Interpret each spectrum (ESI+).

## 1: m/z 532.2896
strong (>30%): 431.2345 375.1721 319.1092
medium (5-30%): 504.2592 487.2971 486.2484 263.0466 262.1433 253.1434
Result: Mass differences fit C2H4 to 504.2592, C2H6O to 486.2484. Observed at 370 s.

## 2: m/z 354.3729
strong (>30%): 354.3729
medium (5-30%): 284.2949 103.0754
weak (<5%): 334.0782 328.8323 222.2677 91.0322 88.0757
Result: [M+H]+ of C23H47NO; probably amylamine-C18:0, CCCCCCCCCCCCCCCCCC(=O)NCCCCC or a near isomer. Observed at 453 s.
Fragment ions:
- 88.0757 = C4H10NO+
- 284.2949 = C18H38NO+ (C5H10 lost)
- 354.3729 = precursor

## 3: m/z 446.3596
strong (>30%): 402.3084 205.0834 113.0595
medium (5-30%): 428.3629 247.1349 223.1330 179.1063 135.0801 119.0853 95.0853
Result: Fragments with one fitting formula: 135.0801 C9H11O+, 119.0853 C9H11+, 113.0595 C6H9O2+, 95.0853 C7H11+. Observed at 411 s.

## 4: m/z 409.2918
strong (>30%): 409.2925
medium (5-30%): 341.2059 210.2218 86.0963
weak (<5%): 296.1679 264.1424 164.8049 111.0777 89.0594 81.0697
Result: Fragments with one fitting formula: 89.0594 C4H9O2+, 86.0963 C5H12N+, 81.0697 C6H9+. Observed at 359 s.

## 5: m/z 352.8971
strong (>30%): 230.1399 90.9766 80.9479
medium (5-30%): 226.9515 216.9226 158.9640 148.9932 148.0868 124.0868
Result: Fragments with one fitting formula: 148.0868 C8H10N3+, 124.0868 C6H10N3+. Observed at 583 s.

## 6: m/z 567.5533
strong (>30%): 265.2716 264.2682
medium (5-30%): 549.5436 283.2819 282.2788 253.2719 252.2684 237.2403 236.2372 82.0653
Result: Tentative composition C36H72NO3+. The selected precursor is its M+1 isotope peak. Observed at 552 s.

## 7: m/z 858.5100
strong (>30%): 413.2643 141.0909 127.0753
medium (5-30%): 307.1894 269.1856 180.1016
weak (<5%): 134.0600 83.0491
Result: Fragments with one fitting formula: 141.0909 C8H13O2+, 127.0753 C7H11O2+. Observed at 379 s.

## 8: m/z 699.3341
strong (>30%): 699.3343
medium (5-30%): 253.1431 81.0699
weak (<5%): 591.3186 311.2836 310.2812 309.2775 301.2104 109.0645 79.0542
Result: Tentatively C=C(C)C(=O)OCC(CC)(COC(=O)C(=C)C)COC(=O)C1CCC(C(=O)OCC(CC)(COC(=O)C(=C)C)COC(=O)C(=C)C)CC1 or a related isomer (C36H52O12, [M+Na]+). Likely class: Carboxylic acids and derivatives. Observed at 399 s.
Fragment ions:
- 79.0542 = C6H7+
- 81.0699 = C6H9+
- 109.0645 = C7H9O+
- 253.1431 = C14H21O4+
- 309.2775 = C20H37O2+
- 699.3343 = precursor
Candidates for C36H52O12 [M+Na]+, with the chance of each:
- C=C(C)C(=O)OCC(CC)(COC(=O)C(=C)C)COC(=O)C1CCC(C(=O)OCC(CC)(COC(=O)C(=C)C)COC(=O)C(=C)C)CC1 (0.39)
- C=C(C)C(=O)OCC(CC)(COC(=O)C(=C)C)COC(=O)C1CCCCC1C(=O)OCC(CC)(COC(=O)C(=C)C)COC(=O)C(=C)C (in silico) (0.05)
- something else (0.56)

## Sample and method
Sample origin: Homo sapiens
Acquired on: Q Exactive
Study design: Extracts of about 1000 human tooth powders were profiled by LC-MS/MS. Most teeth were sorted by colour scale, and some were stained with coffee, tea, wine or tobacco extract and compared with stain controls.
Sample metadata: extract: methanol-water (1:1); clinical group: no disease reported; material: tooth powder; method: C18 reverse phase, ESI positive, Q Exactive
Data set: phase2 1000 teeth
